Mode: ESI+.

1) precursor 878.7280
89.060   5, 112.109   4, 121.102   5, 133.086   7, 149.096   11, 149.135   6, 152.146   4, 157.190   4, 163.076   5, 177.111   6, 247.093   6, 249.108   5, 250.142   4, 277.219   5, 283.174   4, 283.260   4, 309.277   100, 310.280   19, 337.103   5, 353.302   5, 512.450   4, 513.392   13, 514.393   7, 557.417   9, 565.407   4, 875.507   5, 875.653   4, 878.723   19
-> Small ions: 149.096 C10H13O+, 133.086 C6H13O3+. Formula: undetermined. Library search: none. It comes off at 597 s.

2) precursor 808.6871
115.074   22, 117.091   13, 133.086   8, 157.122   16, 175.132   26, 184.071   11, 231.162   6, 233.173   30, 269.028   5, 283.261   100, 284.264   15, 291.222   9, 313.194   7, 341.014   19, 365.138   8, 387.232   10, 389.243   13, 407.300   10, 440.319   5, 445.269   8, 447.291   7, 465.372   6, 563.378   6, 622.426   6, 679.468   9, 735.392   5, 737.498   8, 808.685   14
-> Tentatively CCCCCCCCCCCCCCCC(=O)OCCOCCOCCOCCOCCOCCOCCOCCOCCCCCCCCCCCCC or a related isomer (C45H90O10, [M+NH4]+). This scan alone may not settle the call. Confidence 0.67. It comes off at 604 s.
Structure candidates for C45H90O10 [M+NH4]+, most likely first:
0.67 CCCCCCCCCCCCCCCC(=O)OCCOCCOCCOCCOCCOCCOCCOCCOCCCCCCCCCCCCC
0.33 none of these

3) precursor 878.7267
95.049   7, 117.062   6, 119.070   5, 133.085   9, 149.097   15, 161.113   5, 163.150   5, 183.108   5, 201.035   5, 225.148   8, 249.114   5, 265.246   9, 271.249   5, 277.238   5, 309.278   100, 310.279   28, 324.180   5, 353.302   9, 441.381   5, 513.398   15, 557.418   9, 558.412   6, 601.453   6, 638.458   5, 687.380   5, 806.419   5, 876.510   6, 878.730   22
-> Small ions: 119.070 C5H11O3+, 95.049 C6H7O+. Formula: undetermined. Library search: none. It comes off at 595 s.

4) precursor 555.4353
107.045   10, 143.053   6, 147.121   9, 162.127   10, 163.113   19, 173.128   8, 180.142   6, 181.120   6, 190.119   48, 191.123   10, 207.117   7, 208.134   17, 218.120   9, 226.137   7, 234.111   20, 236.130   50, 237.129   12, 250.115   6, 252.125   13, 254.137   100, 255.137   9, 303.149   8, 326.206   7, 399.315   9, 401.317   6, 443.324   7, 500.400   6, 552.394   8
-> Best ion formula, uncertain: C31H59N2O6+. This ion alone may not settle the call. Confidence 0.69. It comes off at 578 s.

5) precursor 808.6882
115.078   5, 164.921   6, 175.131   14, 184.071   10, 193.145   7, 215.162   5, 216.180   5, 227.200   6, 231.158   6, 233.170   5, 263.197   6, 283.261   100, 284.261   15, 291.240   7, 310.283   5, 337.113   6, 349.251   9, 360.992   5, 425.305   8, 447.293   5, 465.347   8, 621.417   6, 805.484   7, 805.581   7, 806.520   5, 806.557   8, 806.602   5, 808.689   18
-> Tentatively CCCCCCCCCCCCCCCC(=O)OCCOCCOCCOCCOCCOCCOCCOCCOCCCCCCCCCCCCC or a related isomer (C45H90O10, [M+NH4]+). This scan alone may not settle the call. Confidence 0.67. It comes off at 591 s.
Structure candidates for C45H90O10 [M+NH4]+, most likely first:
0.67 CCCCCCCCCCCCCCCC(=O)OCCOCCOCCOCCOCCOCCOCCOCCOCCCCCCCCCCCCC
0.33 none of these

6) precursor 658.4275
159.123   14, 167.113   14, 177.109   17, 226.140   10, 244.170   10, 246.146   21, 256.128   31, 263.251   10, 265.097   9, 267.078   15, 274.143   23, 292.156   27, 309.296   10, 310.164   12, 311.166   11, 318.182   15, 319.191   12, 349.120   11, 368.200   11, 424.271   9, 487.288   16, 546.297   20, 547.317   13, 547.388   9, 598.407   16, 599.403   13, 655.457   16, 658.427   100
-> Mass differences fit C2H4O2 to 598.407. Formula: undetermined. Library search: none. It comes off at 586 s.

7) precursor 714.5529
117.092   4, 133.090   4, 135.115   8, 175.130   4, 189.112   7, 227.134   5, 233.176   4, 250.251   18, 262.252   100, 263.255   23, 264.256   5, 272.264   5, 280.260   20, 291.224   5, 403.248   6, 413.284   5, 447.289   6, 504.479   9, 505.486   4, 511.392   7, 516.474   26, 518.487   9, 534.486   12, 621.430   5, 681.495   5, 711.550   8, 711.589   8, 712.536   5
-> Ion C40H76NO9+, likely [M+H]+ of C40H75NO9; structure open. Likely class: Sphingolipids. This scan alone may not settle the call. Confidence 0.90. It comes off at 602 s.

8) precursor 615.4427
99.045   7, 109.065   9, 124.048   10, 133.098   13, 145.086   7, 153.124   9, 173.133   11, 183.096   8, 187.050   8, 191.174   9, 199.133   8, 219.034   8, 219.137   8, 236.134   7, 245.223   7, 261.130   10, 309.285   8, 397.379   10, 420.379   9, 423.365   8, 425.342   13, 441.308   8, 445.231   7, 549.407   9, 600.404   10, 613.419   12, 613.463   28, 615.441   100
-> Best ion formula, uncertain: C32H64NaO9+. This ion alone may not settle the call. It comes off at 570 s.

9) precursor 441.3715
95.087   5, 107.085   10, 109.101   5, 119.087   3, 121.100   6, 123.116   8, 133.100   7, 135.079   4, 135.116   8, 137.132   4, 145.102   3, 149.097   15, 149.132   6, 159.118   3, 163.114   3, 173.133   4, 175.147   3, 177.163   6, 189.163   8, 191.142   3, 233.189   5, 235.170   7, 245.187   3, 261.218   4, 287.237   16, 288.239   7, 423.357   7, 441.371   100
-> Likely 11-oxo-alpha-amyrin, CC1CCC2(C)CCC3(C)C(=CC(=O)C4C5(C)CCC(O)C(C)(C)C5CCC43C)C2C1C (C30H48O2, [M+H]+). Likely class: Prenol lipids. Confidence 0.71. It comes off at 567 s.
Structure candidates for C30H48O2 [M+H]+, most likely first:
0.71 11-oxo-alpha-amyrin, CC1CCC2(C)CCC3(C)C(=CC(=O)C4C5(C)CCC(O)C(C)(C)C5CCC43C)C2C1C
0.16 11-oxo-beta-amyrin, CC1(C)CCC2(C)CCC3(C)C(=CC(=O)C4C5(C)CCC(O)C(C)(C)C5CCC43C)C2C1
0.13 none of these

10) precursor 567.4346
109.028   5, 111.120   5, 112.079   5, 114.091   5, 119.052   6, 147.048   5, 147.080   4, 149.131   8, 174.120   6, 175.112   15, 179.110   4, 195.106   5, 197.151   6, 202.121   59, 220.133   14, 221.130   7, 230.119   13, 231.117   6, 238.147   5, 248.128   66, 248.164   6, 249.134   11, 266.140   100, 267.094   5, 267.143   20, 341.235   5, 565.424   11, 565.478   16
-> Small ions: 149.131 C11H17+, 109.028 C6H5O2+. Formula: undetermined. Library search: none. It comes off at 586 s.

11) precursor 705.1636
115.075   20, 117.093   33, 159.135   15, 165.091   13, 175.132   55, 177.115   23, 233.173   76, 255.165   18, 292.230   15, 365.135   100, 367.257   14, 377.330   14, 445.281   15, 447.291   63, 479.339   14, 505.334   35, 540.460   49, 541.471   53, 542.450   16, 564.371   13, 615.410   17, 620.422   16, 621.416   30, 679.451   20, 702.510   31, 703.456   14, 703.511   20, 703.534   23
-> Small ions: 165.091 C10H13O2+, 115.075 C6H11O2+. Formula: undetermined. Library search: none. It comes off at 559 s.

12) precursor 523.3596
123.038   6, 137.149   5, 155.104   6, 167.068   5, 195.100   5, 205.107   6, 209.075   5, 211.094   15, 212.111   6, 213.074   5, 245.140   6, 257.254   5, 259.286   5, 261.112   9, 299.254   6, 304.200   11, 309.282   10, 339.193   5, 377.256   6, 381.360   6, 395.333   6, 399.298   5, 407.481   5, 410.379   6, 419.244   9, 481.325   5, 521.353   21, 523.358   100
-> Best ion formula, uncertain: C30H51O7+. This scan alone may not settle the call. It comes off at 544 s.

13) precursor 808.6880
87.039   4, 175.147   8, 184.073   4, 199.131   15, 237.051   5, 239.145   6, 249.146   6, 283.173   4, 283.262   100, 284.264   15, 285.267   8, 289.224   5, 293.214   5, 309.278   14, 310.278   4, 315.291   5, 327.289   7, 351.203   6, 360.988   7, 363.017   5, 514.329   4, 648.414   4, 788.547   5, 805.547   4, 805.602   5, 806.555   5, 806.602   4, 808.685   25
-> Tentatively CCCCCCCCCCCCCCCC(=O)OCCOCCOCCOCCOCCOCCOCCOCCOCCCCCCCCCCCCC or a related isomer (C45H90O10, [M+NH4]+). This scan alone may not settle the call. Confidence 0.69. It comes off at 589 s.
Structure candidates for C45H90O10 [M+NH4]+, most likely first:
0.69 CCCCCCCCCCCCCCCC(=O)OCCOCCOCCOCCOCCOCCOCCOCCOCCCCCCCCCCCCC
0.31 none of these

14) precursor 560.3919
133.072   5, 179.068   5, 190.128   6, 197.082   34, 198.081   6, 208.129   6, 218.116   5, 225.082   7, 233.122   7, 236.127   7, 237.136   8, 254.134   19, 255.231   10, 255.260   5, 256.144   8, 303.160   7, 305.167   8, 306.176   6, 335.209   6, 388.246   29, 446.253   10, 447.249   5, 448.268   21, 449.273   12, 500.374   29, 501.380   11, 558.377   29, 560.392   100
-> Best ion formula, uncertain: C31H55NNaO6+. This scan alone may not settle the call. It comes off at 576 s.

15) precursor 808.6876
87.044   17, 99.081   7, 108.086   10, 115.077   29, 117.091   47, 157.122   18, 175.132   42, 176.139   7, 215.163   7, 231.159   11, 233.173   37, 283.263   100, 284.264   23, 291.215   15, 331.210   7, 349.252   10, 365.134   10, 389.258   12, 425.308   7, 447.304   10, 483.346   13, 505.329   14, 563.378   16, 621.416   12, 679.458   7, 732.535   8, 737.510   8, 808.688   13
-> Tentatively CCCCCCCCCCCCCCCC(=O)OCCOCCOCCOCCOCCOCCOCCOCCOCCCCCCCCCCCCC or a related isomer (C45H90O10, [M+NH4]+). This scan alone may not settle the call. Confidence 0.55. It comes off at 602 s.
Structure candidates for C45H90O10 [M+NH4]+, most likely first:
0.55 CCCCCCCCCCCCCCCC(=O)OCCOCCOCCOCCOCCOCCOCCOCCOCCCCCCCCCCCCC
0.45 none of these

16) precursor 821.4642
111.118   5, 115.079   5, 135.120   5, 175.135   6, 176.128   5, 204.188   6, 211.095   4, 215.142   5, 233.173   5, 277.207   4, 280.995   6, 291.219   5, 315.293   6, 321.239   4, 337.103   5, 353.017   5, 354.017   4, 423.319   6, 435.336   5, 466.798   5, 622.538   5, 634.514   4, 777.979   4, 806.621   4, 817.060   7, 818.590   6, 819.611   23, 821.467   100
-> Best ion formula, uncertain: C42H70NaO14+. This scan alone may not settle the call. It comes off at 595 s.

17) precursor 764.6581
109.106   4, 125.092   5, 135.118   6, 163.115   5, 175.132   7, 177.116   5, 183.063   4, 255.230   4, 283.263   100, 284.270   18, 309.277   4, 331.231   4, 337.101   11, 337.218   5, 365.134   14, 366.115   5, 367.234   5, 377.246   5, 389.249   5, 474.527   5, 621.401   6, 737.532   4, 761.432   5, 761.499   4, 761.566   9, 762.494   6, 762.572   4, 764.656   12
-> Best ion formula, uncertain: C43H90NO9+. This scan alone may not settle the call. Confidence 0.72. It comes off at 596 s.
Structure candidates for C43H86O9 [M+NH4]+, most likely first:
0.34 CCCCCCCCCCCCCCCC(=O)OCCOCCOCCOCCOCCOCCOCCOCCCCCCCCCCCCC
0.66 none of these

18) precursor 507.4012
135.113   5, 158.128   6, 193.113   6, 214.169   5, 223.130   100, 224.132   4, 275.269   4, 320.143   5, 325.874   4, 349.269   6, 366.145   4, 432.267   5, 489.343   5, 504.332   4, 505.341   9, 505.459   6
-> Ion C29H56NaO5+, likely [M+Na]+ of C29H56O5; structure open. Confidence 0.80. It comes off at 597 s.

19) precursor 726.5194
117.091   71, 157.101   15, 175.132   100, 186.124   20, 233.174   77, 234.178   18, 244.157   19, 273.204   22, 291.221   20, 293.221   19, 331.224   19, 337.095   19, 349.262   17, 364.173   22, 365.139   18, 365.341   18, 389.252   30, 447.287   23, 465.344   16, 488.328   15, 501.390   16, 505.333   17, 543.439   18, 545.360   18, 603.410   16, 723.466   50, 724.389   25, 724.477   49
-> Small ions: 157.101 C12H13+, 117.091 C6H13O2+. Formula: undetermined. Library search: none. It comes off at 550 s.

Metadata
Organism or sample type: Homo sapiens
Acquired on: maXis
Study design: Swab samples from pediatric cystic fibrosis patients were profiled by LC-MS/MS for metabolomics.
Clinical group: pediatric cystic fibrosis
Method: maXis LC-MS/MS
Title: Pediatric CF samples
